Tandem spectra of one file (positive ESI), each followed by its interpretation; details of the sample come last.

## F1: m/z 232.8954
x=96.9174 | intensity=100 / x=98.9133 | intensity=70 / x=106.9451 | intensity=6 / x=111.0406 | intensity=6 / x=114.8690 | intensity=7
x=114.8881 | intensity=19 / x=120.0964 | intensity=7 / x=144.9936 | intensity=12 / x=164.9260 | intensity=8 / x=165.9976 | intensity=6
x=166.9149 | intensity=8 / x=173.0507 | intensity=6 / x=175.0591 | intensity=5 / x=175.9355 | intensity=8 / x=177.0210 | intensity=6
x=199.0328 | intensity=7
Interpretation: Likely inorganic or metal-containing ion. tR 14 s.

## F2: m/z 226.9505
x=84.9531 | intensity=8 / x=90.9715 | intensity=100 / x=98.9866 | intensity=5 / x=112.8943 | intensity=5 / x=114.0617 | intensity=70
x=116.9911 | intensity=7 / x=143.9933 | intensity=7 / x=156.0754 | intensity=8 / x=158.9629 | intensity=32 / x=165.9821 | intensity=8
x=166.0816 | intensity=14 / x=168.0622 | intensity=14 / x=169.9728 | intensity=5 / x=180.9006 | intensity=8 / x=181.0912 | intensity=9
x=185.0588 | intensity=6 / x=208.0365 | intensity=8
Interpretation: Probably not a sample metabolite as such: salt cluster ion, C3H3O6Na4+. A better scan would help confirm this. tR 14 s.

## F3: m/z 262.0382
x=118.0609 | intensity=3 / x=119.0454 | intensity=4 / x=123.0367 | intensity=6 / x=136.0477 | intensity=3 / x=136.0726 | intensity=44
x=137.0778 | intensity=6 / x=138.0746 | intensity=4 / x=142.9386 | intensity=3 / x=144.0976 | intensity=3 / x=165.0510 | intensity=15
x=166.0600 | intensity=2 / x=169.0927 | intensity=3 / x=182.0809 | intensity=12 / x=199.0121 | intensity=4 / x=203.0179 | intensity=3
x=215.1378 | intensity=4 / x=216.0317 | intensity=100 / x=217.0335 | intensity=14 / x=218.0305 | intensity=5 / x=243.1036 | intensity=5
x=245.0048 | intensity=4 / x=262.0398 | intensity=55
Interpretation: Likely formula C9H11NO6S ([M+H]+, ion C9H12NO6S+). Class: Carboxylic acids and derivatives. A better scan would help confirm this. tR 23 s.
Fragment ions: m/z 182.0809 C9H12NO3+ (SO3 lost); m/z 216.0317 C8H10NO4S+ (CH2O2 lost); m/z 262.0398 C9H12NO6S+ precursor
Possible structures for C9H11NO6S [M+H]+ (probability): tyrosine O-sulfate, NC(Cc1ccc(OS(=O)(=O)O)cc1)C(=O)O 0.31; 2-amino-3-(2-sulfooxyphenyl)propanoic acid, NC(Cc1ccccc1OS(=O)(=O)O)C(=O)O 0.05; something else 0.64

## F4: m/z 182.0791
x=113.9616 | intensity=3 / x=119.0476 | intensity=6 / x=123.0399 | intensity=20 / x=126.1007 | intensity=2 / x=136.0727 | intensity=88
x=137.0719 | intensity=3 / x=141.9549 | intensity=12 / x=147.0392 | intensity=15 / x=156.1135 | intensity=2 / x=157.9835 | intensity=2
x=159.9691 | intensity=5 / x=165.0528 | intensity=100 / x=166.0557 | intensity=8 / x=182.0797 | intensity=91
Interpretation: Tentative composition C9H12NO3+. A better scan would help confirm this. tR 22 s.

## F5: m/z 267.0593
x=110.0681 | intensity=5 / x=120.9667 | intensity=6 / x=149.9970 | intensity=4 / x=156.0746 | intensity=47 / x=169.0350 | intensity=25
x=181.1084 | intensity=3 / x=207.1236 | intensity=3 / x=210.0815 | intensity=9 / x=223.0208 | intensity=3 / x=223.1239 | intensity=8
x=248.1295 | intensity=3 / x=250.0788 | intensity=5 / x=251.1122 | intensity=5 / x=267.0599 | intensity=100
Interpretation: Composition C9H12N2NaO6+; not identified further. This ion alone may not settle the call. tR 18 s.

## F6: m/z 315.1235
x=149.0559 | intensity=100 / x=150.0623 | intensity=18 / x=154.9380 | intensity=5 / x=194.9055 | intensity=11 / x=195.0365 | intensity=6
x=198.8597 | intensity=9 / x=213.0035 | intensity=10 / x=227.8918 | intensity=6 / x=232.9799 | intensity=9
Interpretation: Tentative composition C18H19O5+. A better scan would help confirm this. Much of the strong signal is not assigned to this ion. tR 5 s.

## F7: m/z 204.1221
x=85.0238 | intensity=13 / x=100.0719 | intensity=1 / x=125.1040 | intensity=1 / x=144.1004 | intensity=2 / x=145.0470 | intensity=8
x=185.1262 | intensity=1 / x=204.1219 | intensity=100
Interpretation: Composition C9H18NO4+; not identified further. tR 19 s.

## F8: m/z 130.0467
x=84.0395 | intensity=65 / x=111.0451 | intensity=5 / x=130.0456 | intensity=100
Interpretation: Composition C3H9NNaO3+; not identified further. A better scan would help confirm this. tR 22 s.

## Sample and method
Organism or sample type: Homo sapiens
Acquired on: maXis
Study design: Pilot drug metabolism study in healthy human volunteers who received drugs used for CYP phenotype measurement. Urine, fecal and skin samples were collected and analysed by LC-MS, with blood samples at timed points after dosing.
Clinical group: healthy
Material: urine
Project: DrugMetabolism
